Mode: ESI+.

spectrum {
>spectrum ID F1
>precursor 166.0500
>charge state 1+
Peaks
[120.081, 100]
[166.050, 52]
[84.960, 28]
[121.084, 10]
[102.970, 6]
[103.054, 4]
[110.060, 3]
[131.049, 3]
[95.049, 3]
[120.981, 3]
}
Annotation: Best ion formula, uncertain: C8H8NO3+. A better scan would help confirm this. Much of the strong signal is not assigned to this ion. Retention time: 0.7 min.

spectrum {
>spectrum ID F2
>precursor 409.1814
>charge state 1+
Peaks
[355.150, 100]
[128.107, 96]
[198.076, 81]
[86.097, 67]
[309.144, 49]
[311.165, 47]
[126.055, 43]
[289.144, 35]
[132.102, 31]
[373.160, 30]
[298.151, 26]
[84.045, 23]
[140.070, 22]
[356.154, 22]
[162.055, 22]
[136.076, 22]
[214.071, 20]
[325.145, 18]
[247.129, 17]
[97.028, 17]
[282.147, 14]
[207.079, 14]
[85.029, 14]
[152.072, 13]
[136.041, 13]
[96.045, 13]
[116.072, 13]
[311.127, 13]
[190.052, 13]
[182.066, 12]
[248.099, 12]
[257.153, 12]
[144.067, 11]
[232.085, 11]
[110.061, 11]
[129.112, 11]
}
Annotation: Best ion formula, uncertain: C16H29N2O10+. (p = 0.70). Retention time: 0.6 min.
Chance of each structure for C16H28N2O10 [M+H]+: N-(1-deoxyfructos-1-yl)-isoleucyl-aspartate, CCC(C)C(NCC1(O)OCC(O)C(O)C1O)C(=O)NC(CC(=O)O)C(=O)O: 0.40; other: 0.60
Annotated peaks: 84.045 C4H6NO+; 85.029 C4H5O2+; 86.097 C5H12N+; 96.045 C5H6NO+; 97.028 C5H5O2+; 126.055 C6H8NO2+; 128.107 C7H14NO+; 132.102 C6H14NO2+; 136.076 C8H10NO+; 140.070 C7H10NO2+; 144.067 C9H8N2+•; 162.055 C9H8NO2+; 182.066 C5H12NO6+; 198.076 C9H12NO4+; 207.079 C15H11O+; 214.071 C9H12NO5+; 247.129 C10H19N2O5+; 282.147 C15H22O5+•; 298.151 C14H22N2O5+•; 309.144 C15H21N2O5+; 355.150 C16H23N2O7+ (loss of 3 H2O); 373.160 C16H25N2O8+ (loss of 2 H2O)

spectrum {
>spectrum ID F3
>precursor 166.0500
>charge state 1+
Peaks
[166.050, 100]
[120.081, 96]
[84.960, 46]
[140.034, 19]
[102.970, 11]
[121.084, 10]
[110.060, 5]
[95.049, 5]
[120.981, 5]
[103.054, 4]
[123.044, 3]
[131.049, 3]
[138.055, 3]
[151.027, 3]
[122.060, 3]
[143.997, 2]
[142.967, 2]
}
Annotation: Best ion formula, uncertain: C8H8NO3+. A better scan would help confirm this. Much of the strong signal is not assigned to this ion. Retention time: 0.8 min.

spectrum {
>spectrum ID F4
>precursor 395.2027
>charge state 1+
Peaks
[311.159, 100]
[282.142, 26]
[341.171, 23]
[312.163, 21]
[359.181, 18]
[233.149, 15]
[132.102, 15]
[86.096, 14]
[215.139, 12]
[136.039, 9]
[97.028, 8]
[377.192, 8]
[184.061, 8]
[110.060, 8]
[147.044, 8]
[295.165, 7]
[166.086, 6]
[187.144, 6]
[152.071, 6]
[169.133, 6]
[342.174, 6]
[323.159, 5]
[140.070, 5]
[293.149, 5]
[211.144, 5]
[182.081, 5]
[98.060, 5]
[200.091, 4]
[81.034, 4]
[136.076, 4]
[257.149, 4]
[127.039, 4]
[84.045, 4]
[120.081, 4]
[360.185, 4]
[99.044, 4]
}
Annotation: Likely formula C16H30N2O9 ([M+H]+, ion C16H31N2O9+). Likely class: Carboxylic acids and derivatives. (p = 0.87). Retention time: 0.5 min.
Annotated peaks: 81.034 C5H5O+; 86.096 C5H12N+; 97.028 C5H5O2+; 98.060 C5H8NO+; 110.060 C6H8NO+; 132.102 C6H14NO2+; 136.039 C7H6NO2+; 136.076 C8H10NO+; 140.070 C7H10NO2+; 147.044 C9H7O2+; 152.071 C8H10NO2+; 166.086 C9H12NO2+; 169.133 C9H17N2O+; 182.081 C9H12NO3+; 184.061 C8H10NO4+; 187.144 C9H19N2O2+; 200.091 C9H14NO4+; 211.144 C11H19N2O2+; 215.139 C10H19N2O3+; 233.149 C10H21N2O4+; 293.149 C15H21N2O4+; 295.165 C15H23N2O4+; 311.159 C15H23N2O5+ (loss of CH8O4); 323.159 C16H23N2O5+ (loss of H8O4); 341.171 C16H25N2O6+ (loss of 3 H2O); 359.181 C16H27N2O7+ (loss of 2 H2O); 377.192 C16H29N2O8+ (loss of H2O)

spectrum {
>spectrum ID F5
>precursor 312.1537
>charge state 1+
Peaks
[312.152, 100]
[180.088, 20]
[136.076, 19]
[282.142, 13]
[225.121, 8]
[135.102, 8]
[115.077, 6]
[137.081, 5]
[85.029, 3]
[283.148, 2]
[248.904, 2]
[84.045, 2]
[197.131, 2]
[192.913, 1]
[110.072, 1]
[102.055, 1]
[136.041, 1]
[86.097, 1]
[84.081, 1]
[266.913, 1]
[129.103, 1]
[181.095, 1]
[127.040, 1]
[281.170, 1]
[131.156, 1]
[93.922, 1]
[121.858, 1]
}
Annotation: Mass differences fit CH2O to 282.142. Small ions: 136.076 C8H10NO+, 135.102 C6H15O3+, 129.103 C6H13N2O+, 102.055 C4H8NO2+, 86.097 C5H12N+, 85.029 C4H5O2+, 84.081 C5H10N+, 84.045 C4H6NO+. Possible markers: 136.076 (tyrosine immonium). Retention time: 0.7 min.

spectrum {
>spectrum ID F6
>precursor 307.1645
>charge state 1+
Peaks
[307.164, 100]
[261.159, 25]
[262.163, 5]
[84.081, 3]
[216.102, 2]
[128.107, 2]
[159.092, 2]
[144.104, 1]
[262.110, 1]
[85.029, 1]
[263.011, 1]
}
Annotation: Best ion formula, uncertain: C16H23N2O4+. A better scan would help confirm this. (p = 0.77). Retention time: 0.7 min.
Annotated peaks: 84.081 C5H10N+; 128.107 C7H14NO+; 159.092 C10H11N2+; 216.102 C13H14NO2+ (loss of C3H9NO2); 261.159 C15H21N2O2+ (loss of CH2O2); 307.164 precursor

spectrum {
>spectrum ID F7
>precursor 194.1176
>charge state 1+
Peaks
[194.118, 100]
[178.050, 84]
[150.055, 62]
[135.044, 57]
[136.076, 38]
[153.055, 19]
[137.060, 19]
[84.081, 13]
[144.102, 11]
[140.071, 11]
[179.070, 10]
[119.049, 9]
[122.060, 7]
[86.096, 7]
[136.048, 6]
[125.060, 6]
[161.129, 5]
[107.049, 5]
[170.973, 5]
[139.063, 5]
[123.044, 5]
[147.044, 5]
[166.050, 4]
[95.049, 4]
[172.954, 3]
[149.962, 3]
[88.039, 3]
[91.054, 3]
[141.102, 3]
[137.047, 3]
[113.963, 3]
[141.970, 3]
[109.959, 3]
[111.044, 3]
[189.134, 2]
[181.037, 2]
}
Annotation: Ion formula C11H16NO2+; adduct and structure open. (p = 0.98). Retention time: 0.7 min.
Annotated peaks: 84.081 C5H10N+; 86.096 C5H12N+; 95.049 C6H7O+ (loss of C5H9NO); 107.049 C7H7O+ (loss of C4H9NO); 119.049 C8H7O+ (loss of C3H9NO); 122.060 C7H8NO+ (loss of C4H8O); 123.044 C7H7O2+ (loss of C4H9N); 125.060 C7H9O2+ (loss of C4H7N); 135.044 C8H7O2+ (loss of C3H9N); 136.076 C8H10NO+ (loss of C3H6O); 137.060 C8H9O2+ (loss of C3H7N); 140.071 C7H10NO2+ (loss of C4H6); 144.102 C7H14NO2+ (loss of C4H2); 150.055 C8H8NO2+ (loss of C3H8); 194.118 precursor

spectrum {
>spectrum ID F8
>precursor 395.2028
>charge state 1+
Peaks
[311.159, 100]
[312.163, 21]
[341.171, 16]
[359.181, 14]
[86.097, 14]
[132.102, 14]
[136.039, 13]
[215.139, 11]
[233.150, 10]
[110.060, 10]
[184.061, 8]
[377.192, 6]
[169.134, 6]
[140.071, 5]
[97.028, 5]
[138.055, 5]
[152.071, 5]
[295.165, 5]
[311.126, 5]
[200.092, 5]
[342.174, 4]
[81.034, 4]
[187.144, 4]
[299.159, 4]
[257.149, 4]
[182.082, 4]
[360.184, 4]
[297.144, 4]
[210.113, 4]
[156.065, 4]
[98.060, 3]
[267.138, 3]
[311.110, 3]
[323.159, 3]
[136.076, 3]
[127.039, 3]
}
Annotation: Likely formula C16H30N2O9 ([M+H]+, ion C16H31N2O9+). Likely class: Carboxylic acids and derivatives. (p = 0.88). Retention time: 0.6 min.
Annotated peaks: 81.034 C5H5O+; 86.097 C5H12N+; 97.028 C5H5O2+; 110.060 C6H8NO+; 132.102 C6H14NO2+; 136.039 C7H6NO2+; 138.055 C7H8NO2+; 140.071 C7H10NO2+; 152.071 C8H10NO2+; 169.134 C9H17N2O+; 184.061 C8H10NO4+; 200.092 C9H14NO4+; 215.139 C10H19N2O3+; 233.150 C10H21N2O4+; 295.165 C15H23N2O4+; 311.159 C15H23N2O5+ (loss of CH8O4); 341.171 C16H25N2O6+ (loss of 3 H2O); 359.181 C16H27N2O7+ (loss of 2 H2O); 377.192 C16H29N2O8+ (loss of H2O)

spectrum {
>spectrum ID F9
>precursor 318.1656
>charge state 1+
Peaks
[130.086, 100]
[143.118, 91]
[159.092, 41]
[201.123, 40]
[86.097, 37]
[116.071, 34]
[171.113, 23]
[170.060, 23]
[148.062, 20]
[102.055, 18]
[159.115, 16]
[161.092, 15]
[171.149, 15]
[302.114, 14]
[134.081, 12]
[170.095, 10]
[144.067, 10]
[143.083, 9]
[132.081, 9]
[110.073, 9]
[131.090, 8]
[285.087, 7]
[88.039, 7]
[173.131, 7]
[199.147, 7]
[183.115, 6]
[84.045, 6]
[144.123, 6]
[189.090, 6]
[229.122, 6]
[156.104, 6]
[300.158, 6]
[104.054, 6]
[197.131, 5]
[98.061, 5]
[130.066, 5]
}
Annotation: Best ion formula, uncertain: C13H24N3O6+. (p = 0.70). Retention time: 0.6 min.
Chance of each structure for C13H23N3O6 [M+H]+: Gly-Leu-Glu, CC(C)CC(NC(=O)CN)C(=O)NC(CCC(=O)O)C(=O)O: 0.07; Gly-Ile-Glu, CCC(C)C(NC(=O)CN)C(=O)NC(CCC(=O)O)C(=O)O: 0.03; other: 0.90
Annotated peaks: 84.045 C4H6NO+; 86.097 C5H12N+; 88.039 C3H6NO2+; 102.055 C4H8NO2+; 116.071 C5H10NO2+; 130.086 C6H12NO2+; 132.081 C9H10N+; 134.081 C5H12NO3+; 143.118 C7H15N2O+; 148.062 C8H8N2O+•; 159.092 C10H11N2+; 161.092 C6H13N2O3+; 170.060 C11H8NO+; 171.113 C8H15N2O2+; 171.149 C9H19N2O+; 201.123 C9H17N2O3+

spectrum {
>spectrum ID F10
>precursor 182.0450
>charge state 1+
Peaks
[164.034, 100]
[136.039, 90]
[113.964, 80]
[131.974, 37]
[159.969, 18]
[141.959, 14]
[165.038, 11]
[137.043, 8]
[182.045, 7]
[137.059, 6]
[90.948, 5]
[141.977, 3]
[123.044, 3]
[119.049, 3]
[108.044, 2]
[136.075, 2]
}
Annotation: [M+H]+ of C8H7NO4; probably DIBOA, O=C1C(O)Oc2ccccc2N1O or a near isomer. (p = 0.75). Retention time: 0.8 min.
Chance of each structure for C8H7NO4 [M+H]+: DIBOA, O=C1C(O)Oc2ccccc2N1O: 0.46; O=C1Nc2ccc(O)cc2OC1O: 0.04; other: 0.50
Annotated peaks: 136.039 C7H6NO2+ (loss of CH2O2); 164.034 C8H6NO3+ (loss of H2O); 182.045 precursor

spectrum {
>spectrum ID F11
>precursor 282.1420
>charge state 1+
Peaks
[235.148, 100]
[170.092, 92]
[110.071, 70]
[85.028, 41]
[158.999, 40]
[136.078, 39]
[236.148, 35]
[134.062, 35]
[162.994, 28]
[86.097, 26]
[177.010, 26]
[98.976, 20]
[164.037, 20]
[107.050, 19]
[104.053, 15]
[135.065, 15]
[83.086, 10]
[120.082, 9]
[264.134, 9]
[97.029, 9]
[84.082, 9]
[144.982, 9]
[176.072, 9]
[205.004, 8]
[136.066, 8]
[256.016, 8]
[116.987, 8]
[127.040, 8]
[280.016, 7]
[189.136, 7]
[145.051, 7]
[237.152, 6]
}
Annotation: Small ions: 170.092 C7H12N3O2+, 110.071 C5H8N3+, 86.097 C5H12N+, 85.028 C4H5O2+, 84.082 C5H10N+, 83.086 C6H11+. Possible markers: 110.071 (histidine immonium), 86.097 (leucine or isoleucine immonium). Retention time: 0.8 min.

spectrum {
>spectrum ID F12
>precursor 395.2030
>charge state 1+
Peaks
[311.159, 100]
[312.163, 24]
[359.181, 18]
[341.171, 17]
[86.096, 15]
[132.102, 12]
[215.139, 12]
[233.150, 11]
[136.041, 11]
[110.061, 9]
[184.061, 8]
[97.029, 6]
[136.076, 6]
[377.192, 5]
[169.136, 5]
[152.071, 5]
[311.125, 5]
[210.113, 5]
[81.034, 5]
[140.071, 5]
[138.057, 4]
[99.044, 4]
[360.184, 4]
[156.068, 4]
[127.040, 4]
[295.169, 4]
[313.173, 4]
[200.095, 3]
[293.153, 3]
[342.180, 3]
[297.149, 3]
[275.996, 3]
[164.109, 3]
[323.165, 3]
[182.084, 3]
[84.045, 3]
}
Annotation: Likely formula C16H30N2O9 ([M+H]+, ion C16H31N2O9+). Likely class: Carboxylic acids and derivatives. (p = 0.87). Retention time: 0.7 min.
Annotated peaks: 81.034 C5H5O+; 86.096 C5H12N+; 97.029 C5H5O2+; 99.044 C5H7O2+; 132.102 C6H14NO2+; 136.076 C8H10NO+; 140.071 C7H10NO2+; 152.071 C8H10NO2+; 184.061 C8H10NO4+; 210.113 C11H16NO3+; 215.139 C10H19N2O3+; 233.150 C10H21N2O4+; 311.125 C14H19N2O6+ (loss of C2H12O3); 311.159 C15H23N2O5+ (loss of CH8O4); 341.171 C16H25N2O6+ (loss of 3 H2O); 359.181 C16H27N2O7+ (loss of 2 H2O); 377.192 C16H29N2O8+ (loss of H2O)

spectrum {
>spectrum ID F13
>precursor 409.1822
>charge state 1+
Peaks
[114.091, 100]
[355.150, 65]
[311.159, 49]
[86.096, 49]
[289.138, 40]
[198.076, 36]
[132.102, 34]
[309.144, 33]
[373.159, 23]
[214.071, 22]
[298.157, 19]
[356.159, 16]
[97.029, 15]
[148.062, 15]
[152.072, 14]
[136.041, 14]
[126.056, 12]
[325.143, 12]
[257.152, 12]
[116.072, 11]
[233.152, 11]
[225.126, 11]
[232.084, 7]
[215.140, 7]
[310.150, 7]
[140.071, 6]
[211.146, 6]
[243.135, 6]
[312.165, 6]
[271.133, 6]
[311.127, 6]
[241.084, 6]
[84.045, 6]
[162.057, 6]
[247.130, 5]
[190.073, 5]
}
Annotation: Best ion formula, uncertain: C16H29N2O10+. A better scan would help confirm this. (p = 0.67). Retention time: 0.7 min.
Chance of each structure for C16H28N2O10 [M+H]+: N-(1-deoxyfructos-1-yl)-isoleucyl-aspartate, CCC(C)C(NCC1(O)OCC(O)C(O)C1O)C(=O)NC(CC(=O)O)C(=O)O: 0.25; other: 0.75
Annotated peaks: 84.045 C4H6NO+; 86.096 C5H12N+; 97.029 C5H5O2+; 114.091 C6H12NO+; 132.102 C6H14NO2+; 140.071 C7H10NO2+; 198.076 C9H12NO4+; 214.071 C9H12NO5+; 215.140 C10H19N2O3+; 289.138 C12H21N2O6+; 309.144 C15H21N2O5+; 311.159 C15H23N2O5+ (loss of CH6O5); 312.165 C12H26NO8+ (loss of C4H3NO2); 355.150 C16H23N2O7+ (loss of 3 H2O); 356.159 C16H24N2O7+•; 373.159 C16H25N2O8+ (loss of 2 H2O)

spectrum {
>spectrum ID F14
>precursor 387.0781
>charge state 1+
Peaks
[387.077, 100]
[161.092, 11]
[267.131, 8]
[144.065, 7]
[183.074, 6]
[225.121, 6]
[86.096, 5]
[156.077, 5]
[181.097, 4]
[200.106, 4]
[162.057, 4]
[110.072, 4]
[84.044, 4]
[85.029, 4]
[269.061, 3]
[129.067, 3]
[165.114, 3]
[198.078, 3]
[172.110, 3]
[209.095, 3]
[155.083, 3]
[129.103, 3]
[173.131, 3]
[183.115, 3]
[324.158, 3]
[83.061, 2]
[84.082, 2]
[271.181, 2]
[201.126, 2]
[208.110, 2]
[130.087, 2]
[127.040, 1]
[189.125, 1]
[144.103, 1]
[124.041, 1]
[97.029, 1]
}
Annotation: Small ions: 161.092 C6H13N2O3+, 156.077 C6H10N3O2+, 144.065 C6H10NO3+, 97.029 C5H5O2+, 86.096 C5H12N+, 85.029 C4H5O2+, 84.044 C4H6NO+, 83.061 C4H7N2+. Possible markers: 86.096 (leucine or isoleucine immonium), 84.044 (glutamate or glutamine fragment). Retention time: 0.6 min.

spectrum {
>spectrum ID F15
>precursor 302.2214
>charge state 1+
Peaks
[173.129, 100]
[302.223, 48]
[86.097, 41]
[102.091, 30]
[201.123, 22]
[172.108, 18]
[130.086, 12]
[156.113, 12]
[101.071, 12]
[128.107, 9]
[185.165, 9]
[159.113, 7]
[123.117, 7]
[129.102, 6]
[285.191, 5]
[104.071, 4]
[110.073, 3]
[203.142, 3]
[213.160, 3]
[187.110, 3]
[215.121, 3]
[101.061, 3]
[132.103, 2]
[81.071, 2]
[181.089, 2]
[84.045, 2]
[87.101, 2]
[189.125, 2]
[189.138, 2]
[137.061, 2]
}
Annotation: Small ions: 129.102 C6H13N2O+, 128.107 C7H14NO+, 123.117 C9H15+, 102.091 C5H12NO+, 101.071 C4H9N2O+, 86.097 C5H12N+. Possible markers: 86.097 (leucine or isoleucine immonium). Retention time: 0.8 min.

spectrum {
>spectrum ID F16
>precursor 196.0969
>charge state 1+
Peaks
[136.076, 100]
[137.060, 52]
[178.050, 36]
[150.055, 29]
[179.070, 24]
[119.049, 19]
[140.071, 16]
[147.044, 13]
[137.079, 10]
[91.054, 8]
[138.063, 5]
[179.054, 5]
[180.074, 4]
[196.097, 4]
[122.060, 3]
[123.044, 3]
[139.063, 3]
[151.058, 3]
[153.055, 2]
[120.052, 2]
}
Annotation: [M+H]+ of C10H13NO3; probably Tyrosine methyl ester, COC(=O)C(N)Cc1ccc(O)cc1 or a near isomer. (p = 0.76). Retention time: 0.6 min.
Chance of each structure for C10H13NO3 [M+H]+: Tyrosine methyl ester, COC(=O)C(N)Cc1ccc(O)cc1: 0.49; other: 0.51
Annotated peaks: 91.054 C7H7+; 119.049 C8H7O+ (loss of C2H7NO2); 136.076 C8H10NO+ (loss of C2H4O2); 137.060 C8H9O2+ (loss of C2H5NO); 140.071 C7H10NO2+ (loss of C3H4O); 147.044 C9H7O2+ (loss of CH7NO); 150.055 C8H8NO2+ (loss of C2H6O); 179.070 C10H11O3+ (loss of NH3); 196.097 precursor

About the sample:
Source: Zea mays with Bacillus subtilis
Instrument: Q-Exactive
Preparation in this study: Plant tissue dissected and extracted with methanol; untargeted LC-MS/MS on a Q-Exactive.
Extract: methanol
Material: corn plant tissue
Treatment: Bacillus subtilis inoculation
Dataset: Corn-Bacillus Interaction V
Keywords: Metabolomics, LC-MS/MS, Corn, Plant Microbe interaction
